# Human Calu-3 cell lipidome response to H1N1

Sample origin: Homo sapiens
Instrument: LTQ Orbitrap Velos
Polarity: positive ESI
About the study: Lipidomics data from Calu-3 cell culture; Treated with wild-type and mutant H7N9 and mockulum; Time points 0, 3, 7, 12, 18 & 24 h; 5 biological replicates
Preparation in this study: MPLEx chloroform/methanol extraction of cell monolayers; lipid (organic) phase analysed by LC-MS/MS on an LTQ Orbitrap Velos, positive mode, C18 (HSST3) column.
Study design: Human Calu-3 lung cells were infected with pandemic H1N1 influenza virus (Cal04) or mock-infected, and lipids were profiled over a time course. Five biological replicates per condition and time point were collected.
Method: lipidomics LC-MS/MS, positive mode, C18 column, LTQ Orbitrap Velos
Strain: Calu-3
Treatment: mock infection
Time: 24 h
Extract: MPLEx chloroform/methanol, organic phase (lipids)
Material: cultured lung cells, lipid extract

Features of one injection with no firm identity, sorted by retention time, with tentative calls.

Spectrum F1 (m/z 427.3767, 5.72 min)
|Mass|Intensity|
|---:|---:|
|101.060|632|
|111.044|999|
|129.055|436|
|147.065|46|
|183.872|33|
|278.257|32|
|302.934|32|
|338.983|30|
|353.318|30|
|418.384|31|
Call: Likely formula C26H50O4 ([M+H]+, ion C26H51O4+).
Structure candidates for C26H50O4 [M+H]+, most likely first: bis(8-methylnonyl) hexanedioate, CC(C)CCCCCCCOC(=O)CCCCC(=O)OCCCCCCCC(C)C 0.21 | didecyl hexanedioate, CCCCCCCCCCOC(=O)CCCCC(=O)OCCCCCCCCCC 0.08 | bis(5-methyl-2-propan-2-ylhexyl) hexanedioate, CC(C)CCC(COC(=O)CCCCC(=O)OCC(CCC(C)C)C(C)C)C(C)C 0.03 | other 0.68
Annotated peaks: m/z 101.060 C5H9O2+ | m/z 111.044 C6H7O2+ | m/z 129.055 C6H9O3+ | m/z 147.065 C6H11O4+

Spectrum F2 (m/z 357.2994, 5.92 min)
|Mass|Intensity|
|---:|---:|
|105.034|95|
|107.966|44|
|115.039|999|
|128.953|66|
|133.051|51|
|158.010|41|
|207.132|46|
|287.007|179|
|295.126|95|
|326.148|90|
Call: Likely formula C21H40O4 ([M+H]+, ion C21H41O4+). Class: Fatty Acyls. This scan alone may not settle the call.
Annotated peaks: m/z 105.034 C7H5O+ | m/z 115.039 C5H7O3+

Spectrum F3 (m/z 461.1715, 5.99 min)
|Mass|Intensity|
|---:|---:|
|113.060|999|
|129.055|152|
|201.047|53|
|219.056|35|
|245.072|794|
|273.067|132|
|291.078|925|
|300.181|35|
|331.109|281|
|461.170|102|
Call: Ranked ion formulas (unconfirmed): C24H30O7P+ (83% of fragment height). Top candidate: [M+H]+ of C24H29O7P. If C24H30O7P+: main product ions: 331.109 C18H20O4P+, 291.078 C15H16O4P+, 273.067 C15H14O3P+, 129.055 C6H9O3+, 113.060 C6H9O2+.

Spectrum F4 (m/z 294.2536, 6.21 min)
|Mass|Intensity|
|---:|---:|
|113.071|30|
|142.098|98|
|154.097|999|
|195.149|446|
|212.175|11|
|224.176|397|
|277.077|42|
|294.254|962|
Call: Best ion formula, uncertain: C17H32N3O+.
Annotated peaks: m/z 142.098 C6H12N3O+ loss of C11H20 | m/z 154.097 C7H12N3O+ loss of C10H20 | m/z 195.149 C11H19N2O+ loss of C6H13N | m/z 224.176 C12H22N3O+ loss of C5H10 | m/z 294.254 C17H32N3O+ precursor

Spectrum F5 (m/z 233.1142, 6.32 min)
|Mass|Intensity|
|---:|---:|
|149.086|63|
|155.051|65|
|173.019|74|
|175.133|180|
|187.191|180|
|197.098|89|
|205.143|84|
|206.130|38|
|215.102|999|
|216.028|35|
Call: Ranked ion formulas (unconfirmed): C9H17N2O5+ (26% of fragment height).

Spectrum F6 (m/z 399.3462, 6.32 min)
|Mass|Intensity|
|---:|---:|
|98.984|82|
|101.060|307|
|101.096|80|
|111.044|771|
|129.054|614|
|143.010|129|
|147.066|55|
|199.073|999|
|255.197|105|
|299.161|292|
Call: The ion is C24H47O4+. Class: Fatty Acyls.
Annotated peaks: m/z 101.060 C5H9O2+ | m/z 101.096 C6H13O+ | m/z 111.044 C6H7O2+ | m/z 129.054 C6H9O3+ | m/z 147.066 C6H11O4+

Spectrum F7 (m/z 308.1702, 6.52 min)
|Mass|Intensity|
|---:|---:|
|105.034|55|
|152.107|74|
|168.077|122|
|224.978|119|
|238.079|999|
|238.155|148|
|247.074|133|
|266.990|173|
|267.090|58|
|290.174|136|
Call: Best ion formula, uncertain: C13H26NO7+. This spectrum alone may not be enough to confirm it. Much of the strong signal is not assigned to this ion.

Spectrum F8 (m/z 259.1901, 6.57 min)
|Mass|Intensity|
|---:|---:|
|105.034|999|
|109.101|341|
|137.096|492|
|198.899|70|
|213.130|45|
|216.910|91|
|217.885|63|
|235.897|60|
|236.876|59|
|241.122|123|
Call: Ranked ion formulas (unconfirmed): C14H27O4+ (45% of fragment height). Top candidate: [M+H]+ of C14H26O4. If C14H27O4+: main product ions: 137.096 C9H13O+, 109.101 C8H13+, 105.034 C7H5O+.

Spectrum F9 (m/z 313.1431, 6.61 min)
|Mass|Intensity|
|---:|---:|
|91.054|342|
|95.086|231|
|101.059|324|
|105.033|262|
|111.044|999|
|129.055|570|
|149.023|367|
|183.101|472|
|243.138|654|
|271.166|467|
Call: Best ion formula, uncertain: C19H21O4+.
Annotated peaks: m/z 91.054 C7H7+ | m/z 95.086 C7H11+ | m/z 101.059 C5H9O2+ | m/z 105.033 C7H5O+ | m/z 111.044 C6H7O2+ | m/z 129.055 C6H9O3+ loss of C13H12O | m/z 149.023 C8H5O3+ loss of C11H16O | m/z 183.101 C10H15O3+ loss of C9H6O | m/z 243.138 C16H19O2+ loss of C3H2O2

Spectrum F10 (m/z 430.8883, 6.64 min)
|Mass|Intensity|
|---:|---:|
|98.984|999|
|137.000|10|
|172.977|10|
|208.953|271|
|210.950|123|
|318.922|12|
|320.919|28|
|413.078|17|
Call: Likely inorganic or metal-containing ion.

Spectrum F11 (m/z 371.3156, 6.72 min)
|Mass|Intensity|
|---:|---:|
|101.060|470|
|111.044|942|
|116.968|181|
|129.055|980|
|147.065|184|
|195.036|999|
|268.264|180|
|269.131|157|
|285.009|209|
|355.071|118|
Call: The ion is C22H43O4+. Class: Fatty Acyls.
Annotated peaks: m/z 101.060 C5H9O2+ | m/z 111.044 C6H7O2+ | m/z 129.055 C6H9O3+ | m/z 147.065 C6H11O4+

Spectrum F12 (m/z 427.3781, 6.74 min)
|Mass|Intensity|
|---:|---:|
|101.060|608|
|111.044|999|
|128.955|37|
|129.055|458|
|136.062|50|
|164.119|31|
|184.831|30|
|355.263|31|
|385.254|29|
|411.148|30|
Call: Likely formula C26H50O4 ([M+H]+, ion C26H51O4+). Class: Fatty Acyls.
Structure candidates for C26H50O4 [M+H]+, most likely first: bis(8-methylnonyl) hexanedioate, CC(C)CCCCCCCOC(=O)CCCCC(=O)OCCCCCCCC(C)C 0.21 | didecyl hexanedioate, CCCCCCCCCCOC(=O)CCCCC(=O)OCCCCCCCCCC 0.08 | bis(5-methyl-2-propan-2-ylhexyl) hexanedioate, CC(C)CCC(COC(=O)CCCCC(=O)OCC(CCC(C)C)C(C)C)C(C)C 0.03 | other 0.68
Annotated peaks: m/z 101.060 C5H9O2+ | m/z 111.044 C6H7O2+ | m/z 129.055 C6H9O3+

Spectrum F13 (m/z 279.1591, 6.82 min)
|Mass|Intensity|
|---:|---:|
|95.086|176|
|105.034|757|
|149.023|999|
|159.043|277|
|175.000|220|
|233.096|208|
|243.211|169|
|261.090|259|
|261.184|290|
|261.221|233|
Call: Likely formula C16H22O4 ([M+H]+, ion C16H23O4+).

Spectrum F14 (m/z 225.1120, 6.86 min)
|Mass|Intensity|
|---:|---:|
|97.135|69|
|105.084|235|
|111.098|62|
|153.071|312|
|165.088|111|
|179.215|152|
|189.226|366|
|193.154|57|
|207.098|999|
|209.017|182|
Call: Best ion formula, uncertain: C12H17O4+.

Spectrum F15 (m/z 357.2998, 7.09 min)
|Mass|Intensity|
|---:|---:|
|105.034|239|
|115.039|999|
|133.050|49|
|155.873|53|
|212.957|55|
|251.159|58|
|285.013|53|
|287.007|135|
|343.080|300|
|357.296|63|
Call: Best ion formula, uncertain: C21H41O4+.
Annotated peaks: m/z 105.034 C7H5O+ | m/z 115.039 C5H7O3+ | m/z 133.050 C5H9O4+ | m/z 357.296 C21H41O4+ precursor

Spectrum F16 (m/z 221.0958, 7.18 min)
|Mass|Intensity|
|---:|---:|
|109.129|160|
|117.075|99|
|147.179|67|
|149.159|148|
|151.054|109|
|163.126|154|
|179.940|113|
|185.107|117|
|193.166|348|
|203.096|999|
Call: The ion is C16H13O+. This scan alone may not settle the call. Much of the strong signal is not assigned to this ion.

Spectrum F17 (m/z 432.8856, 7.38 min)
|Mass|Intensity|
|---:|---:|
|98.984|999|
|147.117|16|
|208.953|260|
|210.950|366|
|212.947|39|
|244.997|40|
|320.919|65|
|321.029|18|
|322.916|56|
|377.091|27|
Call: Likely inorganic or metal-containing ion.

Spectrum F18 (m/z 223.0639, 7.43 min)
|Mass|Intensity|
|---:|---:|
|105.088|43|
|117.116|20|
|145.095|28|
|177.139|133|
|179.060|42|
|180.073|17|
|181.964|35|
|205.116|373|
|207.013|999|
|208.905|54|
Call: Likely siloxane background ion. This scan alone may not settle the call.

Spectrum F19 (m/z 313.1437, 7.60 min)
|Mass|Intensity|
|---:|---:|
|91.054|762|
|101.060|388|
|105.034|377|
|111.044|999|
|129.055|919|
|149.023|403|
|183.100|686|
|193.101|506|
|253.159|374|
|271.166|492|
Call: Likely formula C19H20O4 ([M+H]+, ion C19H21O4+).
Annotated peaks: m/z 91.054 C7H7+ | m/z 101.060 C5H9O2+ | m/z 105.034 C7H5O+ | m/z 111.044 C6H7O2+ | m/z 129.055 C6H9O3+ loss of C13H12O | m/z 149.023 C8H5O3+ loss of C11H16O | m/z 193.101 C15H13+ loss of C4H8O4

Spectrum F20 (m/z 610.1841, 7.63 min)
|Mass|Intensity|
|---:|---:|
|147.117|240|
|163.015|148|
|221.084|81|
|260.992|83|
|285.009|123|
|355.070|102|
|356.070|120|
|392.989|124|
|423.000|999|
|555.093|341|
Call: Likely siloxane background ion. This scan alone may not settle the call.

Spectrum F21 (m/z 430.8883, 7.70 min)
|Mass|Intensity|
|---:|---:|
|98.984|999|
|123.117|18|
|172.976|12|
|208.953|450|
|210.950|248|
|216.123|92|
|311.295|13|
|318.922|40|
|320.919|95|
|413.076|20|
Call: Likely inorganic or metal-containing ion.

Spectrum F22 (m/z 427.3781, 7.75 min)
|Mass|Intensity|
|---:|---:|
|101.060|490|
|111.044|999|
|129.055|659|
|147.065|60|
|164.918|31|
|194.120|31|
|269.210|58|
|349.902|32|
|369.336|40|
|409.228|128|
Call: Likely formula C26H50O4 ([M+H]+, ion C26H51O4+).
Structure candidates for C26H50O4 [M+H]+, most likely first: bis(8-methylnonyl) hexanedioate, CC(C)CCCCCCCOC(=O)CCCCC(=O)OCCCCCCCC(C)C 0.21 | didecyl hexanedioate, CCCCCCCCCCOC(=O)CCCCC(=O)OCCCCCCCCCC 0.08 | bis(5-methyl-2-propan-2-ylhexyl) hexanedioate, CC(C)CCC(COC(=O)CCCCC(=O)OCC(CCC(C)C)C(C)C)C(C)C 0.03 | other 0.68
Annotated peaks: m/z 101.060 C5H9O2+ | m/z 111.044 C6H7O2+ | m/z 129.055 C6H9O3+ | m/z 147.065 C6H11O4+ | m/z 369.336 C23H45O3+ loss of C3H6O

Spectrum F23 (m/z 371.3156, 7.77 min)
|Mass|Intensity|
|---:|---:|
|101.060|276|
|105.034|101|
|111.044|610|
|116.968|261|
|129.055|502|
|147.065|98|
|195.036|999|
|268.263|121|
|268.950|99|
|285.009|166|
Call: The ion is C22H43O4+.

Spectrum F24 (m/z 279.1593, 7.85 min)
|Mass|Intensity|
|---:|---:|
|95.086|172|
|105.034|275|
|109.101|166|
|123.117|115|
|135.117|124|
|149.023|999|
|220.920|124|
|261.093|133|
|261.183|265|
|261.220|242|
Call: Likely formula C16H22O4 ([M+H]+, ion C16H23O4+).
Structure candidates for C16H22O4 [M+H]+, most likely first: Dibutyl phthalate, CCCCOC(=O)c1ccccc1C(=O)OCCCC 0.09 | Diisobutyl phthalate, CC(C)COC(=O)c1ccccc1C(=O)OCC(C)C 0.04 | other 0.87
Annotated peaks: m/z 95.086 C7H11+ loss of C9H12O4 | m/z 105.034 C7H5O+ loss of C9H18O3 | m/z 109.101 C8H13+ loss of C8H10O4 | m/z 123.117 C9H15+ loss of C7H8O4 | m/z 135.117 C10H15+ loss of C6H8O4 | m/z 149.023 C8H5O3+ loss of C8H18O

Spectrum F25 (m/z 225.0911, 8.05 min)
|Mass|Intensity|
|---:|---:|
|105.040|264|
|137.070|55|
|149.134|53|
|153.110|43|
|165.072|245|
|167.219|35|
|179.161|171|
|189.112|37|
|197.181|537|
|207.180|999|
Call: The ion is C15H13O2+. This scan alone may not settle the call. Much of the strong signal is not assigned to this ion.

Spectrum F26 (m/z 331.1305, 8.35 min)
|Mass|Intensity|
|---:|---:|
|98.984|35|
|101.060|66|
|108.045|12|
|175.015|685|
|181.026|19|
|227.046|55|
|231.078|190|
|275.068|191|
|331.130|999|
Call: Best ion formula, uncertain: C15H24O6P+.
Structure candidates for C15H23O6P [M+H]+, most likely first: CCCCOP(=O)(OCC1(CO)COC1)Oc1ccccc1 (in silico) 0.15 | other 0.85
Annotated peaks: m/z 98.984 H4O4P+ | m/z 101.060 C5H9O2+ | m/z 175.015 C6H8O4P+ loss of C9H16O2 | m/z 227.046 C10H12O4P+ loss of C5H12O2 | m/z 231.078 C10H16O4P+ loss of C5H8O2 | m/z 275.068 C11H16O6P+ loss of C4H8 | m/z 331.130 C15H24O6P+ precursor

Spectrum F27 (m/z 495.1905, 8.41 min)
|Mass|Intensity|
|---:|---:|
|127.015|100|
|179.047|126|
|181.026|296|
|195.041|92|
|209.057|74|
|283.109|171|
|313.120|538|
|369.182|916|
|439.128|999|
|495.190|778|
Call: Losses from the precursor: C4H8 to 439.128. Ranked ion formulas (unconfirmed): C21H37O9P2+ (96% of fragment height). Top candidate: [M+H]+ of C21H36O9P2. If C21H37O9P2+: fragment formulas: 439.128 C17H29O9P2+, 369.182 C19H30O5P+, 313.120 C15H22O5P+, 283.109 C14H20O4P+, 209.057 C7H14O5P+, 195.041 C6H12O5P+, 181.026 C5H10O5P+, 179.047 C6H12O4P+, 127.015 C2H8O4P+.

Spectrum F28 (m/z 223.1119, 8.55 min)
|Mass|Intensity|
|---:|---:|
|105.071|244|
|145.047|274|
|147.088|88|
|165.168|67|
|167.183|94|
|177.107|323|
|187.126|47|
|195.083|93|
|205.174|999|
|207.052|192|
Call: The ion is C16H15O+. This scan alone may not settle the call. Much of the strong signal is not assigned to this ion.

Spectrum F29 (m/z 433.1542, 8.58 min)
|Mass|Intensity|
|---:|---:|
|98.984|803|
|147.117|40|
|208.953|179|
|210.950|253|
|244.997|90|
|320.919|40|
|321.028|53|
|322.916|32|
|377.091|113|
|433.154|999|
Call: Losses from the precursor: C4H8 to 377.091. Low-mass fragments fit 147.117 C11H15+.

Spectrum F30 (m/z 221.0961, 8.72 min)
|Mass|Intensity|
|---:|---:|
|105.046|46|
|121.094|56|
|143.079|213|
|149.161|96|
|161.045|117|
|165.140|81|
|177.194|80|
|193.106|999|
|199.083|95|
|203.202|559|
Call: The ion is C16H13O+. This scan alone may not settle the call. Much of the strong signal is not assigned to this ion.

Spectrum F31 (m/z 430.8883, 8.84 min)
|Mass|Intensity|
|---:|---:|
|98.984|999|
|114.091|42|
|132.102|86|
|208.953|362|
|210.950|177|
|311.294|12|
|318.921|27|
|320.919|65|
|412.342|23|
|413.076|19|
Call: Likely inorganic or metal-containing ion.

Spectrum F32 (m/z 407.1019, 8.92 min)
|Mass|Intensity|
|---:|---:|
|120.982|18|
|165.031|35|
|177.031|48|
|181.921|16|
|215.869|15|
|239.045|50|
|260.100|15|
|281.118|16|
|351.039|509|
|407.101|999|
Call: Best ion formula, uncertain: C16H25O8P2+.
Structure candidates for C16H24O8P2 [M+H]+, most likely first: COP1(=O)OCC2(CO1)COP(=O)(Oc1ccc(C(C)(C)C)cc1)OC2 (in silico) 0.14 | other 0.86
Annotated peaks: m/z 165.031 C5H10O4P+ | m/z 177.031 C6H10O4P+ | m/z 239.045 C4H17O7P2+ loss of C12H8O | m/z 351.039 C12H17O8P2+ loss of C4H8 | m/z 407.101 C16H25O8P2+ precursor

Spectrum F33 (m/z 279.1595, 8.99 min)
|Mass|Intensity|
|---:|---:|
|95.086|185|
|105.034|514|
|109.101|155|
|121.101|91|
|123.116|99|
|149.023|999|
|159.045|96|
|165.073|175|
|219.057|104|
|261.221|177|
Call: [M+H]+ of C16H22O4; a weak lead is Dibutyl phthalate, CCCCOC(=O)c1ccccc1C(=O)OCCCC or something close to it. Class: Benzene and substituted derivatives.
Structure candidates for C16H22O4 [M+H]+, most likely first: Dibutyl phthalate, CCCCOC(=O)c1ccccc1C(=O)OCCCC 0.09 | Diisobutyl phthalate, CC(C)COC(=O)c1ccccc1C(=O)OCC(C)C 0.03 | other 0.88
Annotated peaks: m/z 95.086 C7H11+ loss of C9H12O4 | m/z 105.034 C7H5O+ loss of C9H18O3 | m/z 109.101 C8H13+ loss of C8H10O4 | m/z 121.101 C9H13+ loss of C7H10O4 | m/z 123.116 C9H15+ loss of C7H8O4 | m/z 149.023 C8H5O3+ loss of C8H18O

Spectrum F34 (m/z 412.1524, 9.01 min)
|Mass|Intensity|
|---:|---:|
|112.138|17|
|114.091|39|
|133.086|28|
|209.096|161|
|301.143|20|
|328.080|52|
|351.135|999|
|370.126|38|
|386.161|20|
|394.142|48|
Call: Ranked ion formulas (unconfirmed): C19H27NO7P+ (65% of fragment height). Top candidate: [M+H]+ of C19H26NO7P. If C19H27NO7P+: main product ions: 394.142 C19H25NO6P+, 351.135 C18H24O5P+, 209.096 C15H13O+.
